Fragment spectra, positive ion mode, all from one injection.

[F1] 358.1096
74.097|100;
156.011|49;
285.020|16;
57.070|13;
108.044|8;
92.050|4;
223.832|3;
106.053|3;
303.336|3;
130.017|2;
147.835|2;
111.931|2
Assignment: Low-mass fragments fit 108.044 C6H6NO+, 74.097 C4H12N+, 57.070 C4H9+. It comes off at 2.3 min.

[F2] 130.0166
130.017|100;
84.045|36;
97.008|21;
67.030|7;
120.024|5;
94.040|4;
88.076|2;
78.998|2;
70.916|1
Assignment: Ion C4H5ClN3+, likely [M+H]+ of C4H4ClN3; structure open. It comes off at 2.3 min.

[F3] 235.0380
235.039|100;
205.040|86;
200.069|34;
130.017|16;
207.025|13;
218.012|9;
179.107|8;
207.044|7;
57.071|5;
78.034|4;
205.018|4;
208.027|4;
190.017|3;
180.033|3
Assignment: Tentative composition C10H8ClN4O+. It comes off at 2.3 min.

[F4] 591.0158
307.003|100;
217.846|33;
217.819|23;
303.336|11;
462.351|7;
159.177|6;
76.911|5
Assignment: [2M+Na]+ of C10H9ClN4O2S, probably Sulfachloropyridazine, Nc1ccc(S(=O)(=O)Nc2ccc(Cl)nn2)cc1. This ion alone may not settle the call. Estimated probability 0.85. It comes off at 2.3 min.

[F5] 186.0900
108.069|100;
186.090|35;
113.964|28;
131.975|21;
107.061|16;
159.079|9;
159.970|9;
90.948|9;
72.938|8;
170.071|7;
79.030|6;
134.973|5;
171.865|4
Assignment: Low-mass fragments fit 170.071 C10H8N3+, 107.061 C6H7N2+. It comes off at 2.3 min.

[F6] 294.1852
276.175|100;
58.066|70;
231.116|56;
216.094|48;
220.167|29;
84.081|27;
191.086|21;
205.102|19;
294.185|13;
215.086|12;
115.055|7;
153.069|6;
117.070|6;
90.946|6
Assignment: [M+H]+ of C20H23NO, probably E-10-Hydroxyamitriptyline, CN(C)CCC=C1c2ccccc2CC(O)c2ccccc21. Estimated probability 0.71. It comes off at 2.4 min.
Candidates for C20H23NO [M+H]+, with the chance of each: 0.71 E-10-Hydroxyamitriptyline, CN(C)CCC=C1c2ccccc2CC(O)c2ccccc21; 0.05 CN(C)CCCC1(O)c2ccccc2C=Cc2ccccc21; 0.24 not listed
Annotated peaks: 58.066 = C3H8N+ dimethyliminium; 84.081 = C5H10N+; 115.055 = C9H7+ (C11H17NO lost); 117.070 = C9H9+ (C11H15NO lost); 153.069 = C12H9+ (C8H15NO lost); 191.086 = C15H11+ (C5H13NO lost); 205.102 = C16H13+ (C4H11NO lost); 216.094 = C17H12+•; 231.116 = C18H15+ (C2H9NO lost); 276.175 = C20H22N+ (H2O lost); 294.185 = precursor

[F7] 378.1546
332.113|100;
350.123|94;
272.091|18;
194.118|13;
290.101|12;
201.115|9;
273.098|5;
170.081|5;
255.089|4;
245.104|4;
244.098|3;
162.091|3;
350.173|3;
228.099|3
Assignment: Tentative composition C19H24NO7+. Estimated probability 0.75. It comes off at 2.8 min.
Annotated peaks: 170.081 = C8H12NO3+; 194.118 = C11H16NO2+ (C8H8O5 lost); 272.091 = C15H14NO4+ (C4H10O3 lost); 332.113 = C17H18NO6+ (C2H6O lost); 350.123 = C17H20NO7+ (C2H4 lost)

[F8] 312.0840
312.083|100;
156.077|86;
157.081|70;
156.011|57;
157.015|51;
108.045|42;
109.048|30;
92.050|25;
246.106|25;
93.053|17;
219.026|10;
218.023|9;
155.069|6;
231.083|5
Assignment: Tentatively Sulfadimethoxine, COc1cc(NS(=O)(=O)c2ccc(N)cc2)nc(OC)n1 (C12H14N4O4S, [M+H]+). The selected precursor is its M+1 isotope peak. Estimated probability 0.69. It comes off at 3.2 min.

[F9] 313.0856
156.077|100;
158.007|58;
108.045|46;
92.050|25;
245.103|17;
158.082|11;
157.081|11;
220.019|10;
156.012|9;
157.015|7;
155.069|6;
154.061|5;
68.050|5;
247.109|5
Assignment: Low-mass fragments fit 158.082 C7H12NO3+, 108.045 C6H6NO+, 92.050 C6H6N+. It comes off at 3.2 min.

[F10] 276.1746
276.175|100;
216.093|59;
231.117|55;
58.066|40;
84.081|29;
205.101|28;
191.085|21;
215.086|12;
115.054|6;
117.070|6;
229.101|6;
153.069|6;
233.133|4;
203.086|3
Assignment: [M+H]+ of C20H21N, probably cyclobenzaprine, CN(C)CCC=C1c2ccccc2C=Cc2ccccc21. Class: Dibenzocycloheptenes. Estimated probability 0.76. It comes off at 3.5 min.
Candidates for C20H21N [M+H]+, with the chance of each: 0.76 cyclobenzaprine, CN(C)CCC=C1c2ccccc2C=Cc2ccccc21; 0.24 not listed
Annotated peaks: 58.066 = C3H8N+ dimethyliminium; 84.081 = C5H10N+ (C15H12 lost); 115.054 = C9H7+ (C11H15N lost); 117.070 = C9H9+ (C11H13N lost); 153.069 = C12H9+ (C8H13N lost); 191.085 = C15H11+ (C5H11N lost); 203.086 = C16H11+ (*C=C1c2ccccc2C=Cc2ccccc21); 205.101 = C16H13+ (*C=C1c2ccccc2C=Cc2ccccc21); 216.093 = C17H12+•; 231.117 = C18H15+ (C2H7N lost); 233.133 = C18H17+ (C2H5N lost); 276.175 = precursor

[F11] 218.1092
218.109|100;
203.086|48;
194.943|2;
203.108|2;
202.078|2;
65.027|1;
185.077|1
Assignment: Tentative composition C12H13FN3+. This scan alone may not settle the call. Estimated probability 0.71. It comes off at 3.5 min.
Annotated peaks: 203.086 = C11H10FN3+•; 218.109 = precursor

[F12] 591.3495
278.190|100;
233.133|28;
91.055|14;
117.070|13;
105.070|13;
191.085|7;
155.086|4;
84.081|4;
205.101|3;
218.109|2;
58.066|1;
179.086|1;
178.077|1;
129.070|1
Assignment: Low-mass fragments fit 117.070 C9H9+, 105.070 C8H9+, 91.055 C7H7+. Tentative formulas, best first: C28H51N2O11+ 0.23; C29H55N2O6S2+ 0.11. It comes off at 3.5 min.

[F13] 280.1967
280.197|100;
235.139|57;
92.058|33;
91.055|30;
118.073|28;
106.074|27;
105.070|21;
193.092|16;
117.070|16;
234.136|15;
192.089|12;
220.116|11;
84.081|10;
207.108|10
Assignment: Neutral losses: C2H7N to 235.139. It comes off at 3.5 min.

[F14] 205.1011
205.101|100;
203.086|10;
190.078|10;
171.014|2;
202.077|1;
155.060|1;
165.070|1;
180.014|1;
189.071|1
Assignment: Composition C16H13+; not identified further. Possibly formed in the source. It comes off at 3.5 min.

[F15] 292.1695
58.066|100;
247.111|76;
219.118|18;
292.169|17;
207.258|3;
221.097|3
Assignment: Tentatively Cotriptyline, CN(C)CC(=O)C=C1c2ccccc2CCc2ccccc21 (C20H21NO, [M+H]+). Estimated probability 0.52. It comes off at 3.6 min.
Candidates for C20H21NO [M+H]+, with the chance of each: 0.52 Cotriptyline, CN(C)CC(=O)C=C1c2ccccc2CCc2ccccc21; 0.24 2-(2,5-diphenylfuran-3-yl)-N,N-dimethylethanamine, CN(C)CCc1cc(-c2ccccc2)oc1-c1ccccc1; 0.24 not listed
Annotated peaks: 58.066 = C3H8N+; 219.118 = C17H15+ (C3H7NO lost); 247.111 = C18H15O+ (C2H7N lost); 292.169 = precursor

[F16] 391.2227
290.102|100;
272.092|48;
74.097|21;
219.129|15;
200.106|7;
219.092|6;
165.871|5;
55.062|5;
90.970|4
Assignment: Low-mass fragments fit 74.097 C4H12N+. Tentative formulas, best first: C21H31N2O5+ 0.20. It comes off at 3.8 min.

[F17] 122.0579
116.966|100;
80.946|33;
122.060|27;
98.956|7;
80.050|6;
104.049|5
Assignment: Reads as inorganic or metal-containing ion. Estimated probability 0.80. It comes off at 3.9 min.

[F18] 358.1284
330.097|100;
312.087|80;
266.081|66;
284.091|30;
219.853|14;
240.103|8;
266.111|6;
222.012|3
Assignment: Ion C19H20NO6+, likely [M+H]+ of C19H19NO6; structure open. Estimated probability 0.86. It comes off at 3.9 min.
Candidates for C19H19NO6 [M+H]+, with the chance of each: 0.10 CCOC(=O)c1cn2c(cc1=O)-c1cc3c(cc1CC2)OCC(O)CO3; 0.90 not listed
Annotated peaks: 240.103 = C15H14NO2+ (C4H6O4 lost); 266.081 = C16H12NO3+ (C3H8O3 lost); 284.091 = C16H14NO4+ (C3H6O2 lost); 312.087 = C17H14NO5+ (C2H6O lost); 330.097 = C17H16NO6+ (C2H4 lost)

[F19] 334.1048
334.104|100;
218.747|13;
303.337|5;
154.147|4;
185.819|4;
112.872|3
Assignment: Composition C18H17NNaO4+; not identified further. This ion alone may not settle the call. It comes off at 3.9 min.

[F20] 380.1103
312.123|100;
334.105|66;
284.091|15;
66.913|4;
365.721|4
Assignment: Ion C19H19NNaO6+, likely [M+Na]+ of C19H19NO6; structure open. This ion alone may not settle the call. Estimated probability 0.82. It comes off at 3.9 min.
Annotated peaks: 312.123 = C18H18NO4+ (CHNaO2 lost); 334.105 = C18H17NNaO4+ (CH2O2 lost)

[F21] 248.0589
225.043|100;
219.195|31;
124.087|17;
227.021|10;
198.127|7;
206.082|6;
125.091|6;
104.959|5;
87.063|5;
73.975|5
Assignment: Reads as siloxane background ion. Estimated probability 0.95. It comes off at 4.2 min.

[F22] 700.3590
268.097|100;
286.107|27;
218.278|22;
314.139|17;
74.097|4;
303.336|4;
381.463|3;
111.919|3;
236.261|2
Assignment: Tentative formulas, best first: C40H50N3O8+ 0.12. It comes off at 4.9 min.

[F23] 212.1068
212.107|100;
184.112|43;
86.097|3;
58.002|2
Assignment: Ion C14H14NO+, likely [M+H]+ of C14H13NO; structure open. Estimated probability 0.76. It comes off at 5.0 min.
Annotated peaks: 184.112 = C13H14N+ (CO lost); 212.107 = precursor

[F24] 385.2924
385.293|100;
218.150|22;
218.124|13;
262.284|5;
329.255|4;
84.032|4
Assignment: Composition C20H42NaO5+; not identified further. This ion alone may not settle the call. It comes off at 5.9 min.

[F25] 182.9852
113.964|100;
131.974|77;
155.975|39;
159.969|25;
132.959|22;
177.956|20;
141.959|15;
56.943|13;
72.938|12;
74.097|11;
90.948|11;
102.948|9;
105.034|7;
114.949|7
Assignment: Reads as inorganic or metal-containing ion. Estimated probability 0.80. It comes off at 6.1 min.

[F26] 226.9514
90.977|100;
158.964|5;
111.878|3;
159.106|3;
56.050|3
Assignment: Reads as inorganic or metal-containing ion. Estimated probability 0.65. It comes off at 6.4 min.

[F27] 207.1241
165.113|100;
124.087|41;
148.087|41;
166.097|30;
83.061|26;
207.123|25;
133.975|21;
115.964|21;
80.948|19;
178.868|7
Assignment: Ion C10H15N4O+, likely [M+H]+ of C10H14N4O; structure open. Estimated probability 0.79. It comes off at 6.4 min.
Annotated peaks: 83.061 = C4H7N2+ (C6H8N2O lost); 124.087 = C6H10N3+ (C4H5NO lost); 148.087 = C8H10N3+ (C2H5NO lost); 165.113 = C8H13N4+ (C2H2O lost); 166.097 = C8H12N3O+ (C2H3N lost); 207.123 = precursor

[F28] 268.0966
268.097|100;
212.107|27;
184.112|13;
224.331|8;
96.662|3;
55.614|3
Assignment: Composition C16H14NO3+; not identified further. Estimated probability 0.95. It comes off at 6.8 min.
Candidates, with the chance of each: 0.30 Coumarin 343, O=C(O)c1cc2cc3c4c(c2oc1=O)CCCN4CCC3 as [M+H-H2O]+; 0.08 Cc1cc(=O)oc2c1c(=O)n1c3c(cccc23)CCC1 as [M+H]+; 0.62 not listed
Annotated peaks: 184.112 = C13H14N+ (C3O3 lost); 212.107 = C14H14NO+ (C2O2 lost); 268.097 = precursor

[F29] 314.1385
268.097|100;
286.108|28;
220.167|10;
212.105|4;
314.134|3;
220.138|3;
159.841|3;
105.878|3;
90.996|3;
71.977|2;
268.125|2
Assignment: Tentatively Coumarin 314, CCOC(=O)c1cc2cc3c4c(c2oc1=O)CCCN4CCC3 (C18H19NO4, [M+H]+). Estimated probability 0.67. It comes off at 7.4 min.
Candidates for C18H19NO4 [M+H]+, with the chance of each: 0.67 Coumarin 314, CCOC(=O)c1cc2cc3c4c(c2oc1=O)CCCN4CCC3; 0.33 not listed
Annotated peaks: 268.097 = C16H14NO3+ (C2H6O lost); 286.108 = C16H16NO4+ (C2H4 lost)

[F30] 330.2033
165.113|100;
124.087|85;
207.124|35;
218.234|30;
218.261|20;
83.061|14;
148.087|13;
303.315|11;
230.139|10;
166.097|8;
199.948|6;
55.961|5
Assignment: Tentative composition C16H24N7O+. This ion alone may not settle the call. Estimated probability 0.55. It comes off at 8.1 min.
Annotated peaks: 83.061 = C4H7N2+; 124.087 = C6H10N3+; 148.087 = C8H10N3+ (C8H14N4O lost); 165.113 = C8H13N4+ (C8H11N3O lost); 166.097 = C8H12N3O+ (C8H12N4 lost); 207.124 = C10H15N4O+ (C6H9N3 lost)

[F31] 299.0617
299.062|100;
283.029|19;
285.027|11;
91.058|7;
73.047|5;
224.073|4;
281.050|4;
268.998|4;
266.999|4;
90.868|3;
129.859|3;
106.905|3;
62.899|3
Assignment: Reads as metal adduct ion. Estimated probability 0.52. It comes off at 9.2 min.

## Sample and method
MS platform: Q Exactive HF
Run details: method: C18 LC-MS positive mode, Q Exactive HF, DDA; run type: pooled QC
Data set: Botrytis-Bacillus - Interaction
